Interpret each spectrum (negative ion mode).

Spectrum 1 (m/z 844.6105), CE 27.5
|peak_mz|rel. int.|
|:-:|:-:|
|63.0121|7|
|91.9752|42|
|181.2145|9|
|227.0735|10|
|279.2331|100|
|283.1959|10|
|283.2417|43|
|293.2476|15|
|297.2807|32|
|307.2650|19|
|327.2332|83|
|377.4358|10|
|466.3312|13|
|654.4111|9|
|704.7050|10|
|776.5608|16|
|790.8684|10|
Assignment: Tentative composition C46H87NO10P-. Class: Glycerophospholipids. A better scan would help confirm this. (p = 0.86) The spectrum may be mixed. Observed at 12.2 min.
Assigned peaks: 227.0735 = C14H11O3-; 279.2331 = C18H31O2-; 283.2417 = C21H31-; 293.2476 = C19H33O2-; 297.2807 = C19H37O2-; 307.2650 = C20H35O2-; 466.3312 = C23H49NO6P-; 776.5608 = C45H79NO7P- (CH8O3 lost)

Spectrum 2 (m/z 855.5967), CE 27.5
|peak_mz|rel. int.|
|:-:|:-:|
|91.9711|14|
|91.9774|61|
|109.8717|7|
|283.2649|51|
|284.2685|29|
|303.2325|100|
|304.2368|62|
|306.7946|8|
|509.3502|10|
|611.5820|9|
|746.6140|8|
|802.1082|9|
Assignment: The ion is C47H85NO10P-. What was isolated is the M+1 isotope of that ion. Observed at 11.8 min.

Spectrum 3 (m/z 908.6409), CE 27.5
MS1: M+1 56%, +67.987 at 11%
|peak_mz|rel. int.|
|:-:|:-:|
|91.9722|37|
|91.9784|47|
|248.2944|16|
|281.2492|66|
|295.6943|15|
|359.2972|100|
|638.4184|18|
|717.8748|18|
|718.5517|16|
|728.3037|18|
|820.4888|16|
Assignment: A weak lead: PC 42:5, C50H90NO8P, [M+HCOO]-. (p = 0.54). Observed at 12.1 min.
Assigned peaks: 281.2492 = C18H33O2-; 359.2972 = C24H39O2-; 638.4184 = C35H61NO7P-

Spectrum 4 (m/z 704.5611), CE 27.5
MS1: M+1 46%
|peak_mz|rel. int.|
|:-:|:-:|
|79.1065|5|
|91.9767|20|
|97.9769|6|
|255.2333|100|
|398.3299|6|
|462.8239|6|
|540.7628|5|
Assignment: Likely the lipid PE O-34:0 (C39H80NO7P, [M-H]-). (p = 0.72). Observed at 11.9 min.
Assigned peaks: 255.2333 = C16H31O2-; 398.3299 = C23H44NO4-

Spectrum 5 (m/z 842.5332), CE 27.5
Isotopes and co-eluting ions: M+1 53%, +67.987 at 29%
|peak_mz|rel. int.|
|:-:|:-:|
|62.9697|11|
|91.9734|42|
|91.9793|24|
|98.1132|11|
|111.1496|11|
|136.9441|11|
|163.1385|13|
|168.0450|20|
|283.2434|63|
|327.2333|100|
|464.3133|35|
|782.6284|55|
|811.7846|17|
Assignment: Likely the lipid PE O-40:7 (C45H78NO7P, [M-H+HCOONa]-). This ion alone may not settle the call. (p = 0.78). Observed at 11.9 min.

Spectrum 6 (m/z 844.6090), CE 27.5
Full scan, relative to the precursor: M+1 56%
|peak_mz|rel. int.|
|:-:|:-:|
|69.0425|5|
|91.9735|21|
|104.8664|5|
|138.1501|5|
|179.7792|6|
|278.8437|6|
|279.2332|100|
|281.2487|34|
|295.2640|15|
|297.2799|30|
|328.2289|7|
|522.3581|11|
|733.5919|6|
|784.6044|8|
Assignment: Tentative composition C46H87NO10P-. (p = 0.66). Observed at 11.8 min.
Assigned peaks: 279.2332 = C18H31O2-; 281.2487 = C18H33O2-; 295.2640 = C19H35O2-; 297.2799 = C19H37O2-; 522.3581 = C26H53NO7P-

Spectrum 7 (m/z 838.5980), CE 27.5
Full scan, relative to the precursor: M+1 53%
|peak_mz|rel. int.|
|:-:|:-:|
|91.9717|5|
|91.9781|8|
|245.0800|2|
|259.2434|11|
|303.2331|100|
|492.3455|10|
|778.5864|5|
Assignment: Ion C47H85NO9P-, likely [M+HCOO]- of C46H84NO7P; structure open. Class: Glycerophospholipids. (p = 0.72). Observed at 11.9 min.
Assigned peaks: 259.2434 = C19H31-; 303.2331 = C20H31O2-; 492.3455 = C25H51NO6P-

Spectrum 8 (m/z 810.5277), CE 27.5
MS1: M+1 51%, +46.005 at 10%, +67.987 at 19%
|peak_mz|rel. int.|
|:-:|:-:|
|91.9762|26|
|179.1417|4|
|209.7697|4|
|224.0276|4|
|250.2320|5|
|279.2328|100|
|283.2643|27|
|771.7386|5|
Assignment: Likely the lipid PS 38:4 (C44H78NO10P, [M-H]-). (p = 0.81). Observed at 11.7 min.
Assigned peaks: 279.2328 = C18H31O2-; 283.2643 = C18H35O2-

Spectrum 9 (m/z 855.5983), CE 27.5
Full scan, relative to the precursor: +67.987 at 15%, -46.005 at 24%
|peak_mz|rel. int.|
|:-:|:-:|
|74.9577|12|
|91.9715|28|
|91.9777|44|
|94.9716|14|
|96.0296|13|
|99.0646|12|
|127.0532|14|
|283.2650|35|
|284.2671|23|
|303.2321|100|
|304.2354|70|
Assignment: Tentative composition C47H85NO10P-. What was isolated is the M+1 isotope of that ion. (p = 0.71). Observed at 12.1 min.

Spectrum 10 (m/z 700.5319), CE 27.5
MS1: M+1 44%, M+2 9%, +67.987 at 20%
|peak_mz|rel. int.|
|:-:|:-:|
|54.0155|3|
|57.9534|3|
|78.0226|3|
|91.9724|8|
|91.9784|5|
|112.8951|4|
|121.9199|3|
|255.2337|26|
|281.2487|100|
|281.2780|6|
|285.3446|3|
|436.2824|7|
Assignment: Tentative composition C39H75NO7P-. The call may need more than this one scan. (p = 0.55). Observed at 12.2 min.
Assigned peaks: 255.2337 = C16H31O2-; 281.2487 = C18H33O2-; 436.2824 = C21H43NO6P-

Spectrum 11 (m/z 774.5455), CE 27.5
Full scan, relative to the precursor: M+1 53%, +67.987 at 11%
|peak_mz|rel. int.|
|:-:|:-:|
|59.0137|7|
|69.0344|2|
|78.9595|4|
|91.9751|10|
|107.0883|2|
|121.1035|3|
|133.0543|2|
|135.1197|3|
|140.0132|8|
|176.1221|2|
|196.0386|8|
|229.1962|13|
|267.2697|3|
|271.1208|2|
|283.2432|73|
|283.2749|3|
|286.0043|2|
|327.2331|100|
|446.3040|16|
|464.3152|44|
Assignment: A weak lead: PE O-40:7, C45H78NO7P, [M-H]-. (p = 0.57). Observed at 11.9 min.
Assigned peaks: 59.0137 = C2H3O2-; 78.9595 = O3P-; 140.0132 = C2H7NO4P-; 196.0386 = C5H11NO5P-; 229.1962 = C17H25-; 283.2432 = C21H31-; 446.3040 = C23H45NO5P-

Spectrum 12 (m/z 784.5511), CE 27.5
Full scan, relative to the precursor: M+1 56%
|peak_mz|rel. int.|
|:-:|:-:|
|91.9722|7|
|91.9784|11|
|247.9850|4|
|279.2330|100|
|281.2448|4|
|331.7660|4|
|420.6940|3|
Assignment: Tentatively CCCCCC=CCC=CCCCCCCCC(=O)OC(COC(=O)CCCCCCCCCCCCCCC)COP(=O)(O)OCCNC(=O)CCC or a related isomer (C43H80NO9P, [M-H]-). Class: Glycerophospholipids. (p = 0.51). Observed at 11.9 min.
Chance of each structure for C43H80NO9P [M-H]-: CCCCCC=CCC=CCCCCCCCC(=O)OC(COC(=O)CCCCCCCCCCCCCCC)COP(=O)(O)OCCNC(=O)CCC: 6%; CCCCCC=CCC=CCCCCCCCC(=O)OC(COC(C)=O)COP(=O)(O)OCCNC(=O)CCCCCCCCCCCCCCCCC: 6%; CCCCCC=CCC=CCCCCCCCC(=O)OCC(COP(=O)(O)OCCNC(=O)CCCCCCCCCCCCCCCCC)OC(C)=O: 4%; not listed: 84%
Assigned peaks: 279.2330 = C18H31O2-

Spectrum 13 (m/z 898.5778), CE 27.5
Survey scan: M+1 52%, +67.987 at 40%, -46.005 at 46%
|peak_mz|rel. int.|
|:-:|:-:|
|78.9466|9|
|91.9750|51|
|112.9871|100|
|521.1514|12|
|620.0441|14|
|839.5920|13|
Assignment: Tentative composition C46H86NNaO12P-. This ion alone may not settle the call. (p = 0.55). Observed at 11.9 min.

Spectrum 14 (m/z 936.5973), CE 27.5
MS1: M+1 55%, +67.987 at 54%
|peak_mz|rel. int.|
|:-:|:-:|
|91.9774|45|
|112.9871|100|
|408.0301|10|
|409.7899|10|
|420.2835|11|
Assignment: Tentative composition C49H88NNaO12P-. This ion alone may not settle the call. (p = 0.66). Observed at 12.0 min.

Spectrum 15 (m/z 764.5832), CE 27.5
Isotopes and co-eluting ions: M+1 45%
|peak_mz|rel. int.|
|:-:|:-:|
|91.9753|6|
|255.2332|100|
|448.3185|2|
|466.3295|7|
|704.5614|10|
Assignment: Ion C41H83NO9P-, likely [M+HCOO]- of C40H82NO7P; structure open. Class: Glycerophospholipids. (p = 0.97). Observed at 12.0 min.
Assigned peaks: 255.2332 = C16H31O2-; 466.3295 = C23H49NO6P-; 704.5614 = C39H79NO7P- (C2H4O2 lost)

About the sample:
Species: Mus musculus
Instrument: Thermo Q Exactive Orbitrap
Sample: medium: high-fat diet; treatment: dimethyl fumarate; material: blood plasma; chromatography: Reversed phase; Thermo Acclaim C30 (150 x 2.1mm,3um); diet: HFD; sample source: Plasma
Dataset: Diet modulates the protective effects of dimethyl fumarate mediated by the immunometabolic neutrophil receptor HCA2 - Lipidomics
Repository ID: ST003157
